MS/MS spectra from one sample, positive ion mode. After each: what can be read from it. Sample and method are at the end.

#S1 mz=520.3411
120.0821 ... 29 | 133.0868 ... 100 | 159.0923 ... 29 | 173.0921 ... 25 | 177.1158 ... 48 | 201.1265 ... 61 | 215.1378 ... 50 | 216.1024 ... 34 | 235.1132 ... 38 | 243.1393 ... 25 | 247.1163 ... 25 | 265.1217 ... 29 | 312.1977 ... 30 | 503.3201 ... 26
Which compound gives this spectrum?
Unassigned. It comes off at 229 s.

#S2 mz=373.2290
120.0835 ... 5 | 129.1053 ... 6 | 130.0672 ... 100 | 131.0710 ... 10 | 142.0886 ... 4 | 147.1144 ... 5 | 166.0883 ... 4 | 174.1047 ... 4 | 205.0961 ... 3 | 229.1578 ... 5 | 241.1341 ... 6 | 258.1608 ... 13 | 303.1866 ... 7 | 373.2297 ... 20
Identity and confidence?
Ranked ion formulas (unconfirmed): C22H33N2OS+, score 0.13. It comes off at 234 s.

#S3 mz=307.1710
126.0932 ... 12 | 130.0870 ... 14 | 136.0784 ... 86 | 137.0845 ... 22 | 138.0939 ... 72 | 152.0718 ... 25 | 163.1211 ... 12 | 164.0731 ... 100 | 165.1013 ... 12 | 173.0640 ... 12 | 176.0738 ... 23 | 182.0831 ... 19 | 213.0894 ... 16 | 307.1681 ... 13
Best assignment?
Low-mass fragments fit 163.1211 C10H15N2+. It comes off at 243 s.

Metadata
The study covers: Homo sapiens, Rattus norvegicus
Acquired on: maXis
Preparation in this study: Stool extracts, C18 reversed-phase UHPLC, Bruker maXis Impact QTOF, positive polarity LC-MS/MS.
Material: stool
Method: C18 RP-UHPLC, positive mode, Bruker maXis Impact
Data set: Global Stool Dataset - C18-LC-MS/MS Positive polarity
